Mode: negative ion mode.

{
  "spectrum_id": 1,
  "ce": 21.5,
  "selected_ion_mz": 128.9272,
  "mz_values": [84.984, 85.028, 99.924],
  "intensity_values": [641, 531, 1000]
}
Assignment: Likely inorganic or metal-containing ion. This scan alone may not settle the call. The spectrum may be mixed. tR 394 s.

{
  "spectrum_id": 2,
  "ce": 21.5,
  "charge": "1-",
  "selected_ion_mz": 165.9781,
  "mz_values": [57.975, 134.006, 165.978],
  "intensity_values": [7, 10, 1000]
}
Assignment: Likely inorganic or metal-containing ion. This scan alone may not settle the call. tR 395 s.

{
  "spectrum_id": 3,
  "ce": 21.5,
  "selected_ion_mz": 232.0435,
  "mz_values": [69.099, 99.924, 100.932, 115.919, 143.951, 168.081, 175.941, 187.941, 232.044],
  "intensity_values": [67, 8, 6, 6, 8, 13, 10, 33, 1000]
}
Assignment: Likely inorganic or metal-containing ion. This scan alone may not settle the call. tR 395 s.

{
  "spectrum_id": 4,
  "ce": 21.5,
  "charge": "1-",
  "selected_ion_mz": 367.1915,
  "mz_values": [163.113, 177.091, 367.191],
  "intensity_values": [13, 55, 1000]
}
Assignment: Best ion formula, uncertain: C23H27O4-. This scan alone may not settle the call. tR 397 s.

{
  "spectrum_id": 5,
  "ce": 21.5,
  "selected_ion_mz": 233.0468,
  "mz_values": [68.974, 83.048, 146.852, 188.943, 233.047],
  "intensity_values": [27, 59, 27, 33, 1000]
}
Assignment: Likely inorganic or metal-containing ion. The spectrum may be mixed. tR 398 s.

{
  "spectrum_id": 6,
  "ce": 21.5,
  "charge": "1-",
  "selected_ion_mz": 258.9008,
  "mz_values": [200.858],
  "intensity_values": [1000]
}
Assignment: Likely inorganic or metal-containing ion. This scan alone may not settle the call. tR 398 s.

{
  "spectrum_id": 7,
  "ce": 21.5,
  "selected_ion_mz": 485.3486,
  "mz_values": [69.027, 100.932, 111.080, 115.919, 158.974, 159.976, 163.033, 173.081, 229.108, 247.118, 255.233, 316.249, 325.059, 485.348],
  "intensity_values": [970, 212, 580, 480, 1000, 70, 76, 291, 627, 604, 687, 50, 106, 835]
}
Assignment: The ion is C27H49O7-. This scan alone may not settle the call. The spectrum may be mixed. tR 399 s.

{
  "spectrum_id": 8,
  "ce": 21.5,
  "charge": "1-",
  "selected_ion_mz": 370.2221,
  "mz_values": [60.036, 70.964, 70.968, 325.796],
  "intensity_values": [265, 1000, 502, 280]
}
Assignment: Best ion formula, uncertain: C22H29N2O3-. What was isolated is the M+1 isotope of that ion. tR 399 s.

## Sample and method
Organism: Solanum lycopersicum
Mass spectrometer: Thermo Q Exactive Plus Orbitrap
This injection: strain: Moneymaker; material: roots; method: C30 reversed phase, negative mode; extract: isopropanol/chloroform/methanol lipid extraction; treatment: control (no waterlogging); chromatography: Reversed phase; Thermo Accucore C30 (150 x 2.1mm,2.6um)
Study: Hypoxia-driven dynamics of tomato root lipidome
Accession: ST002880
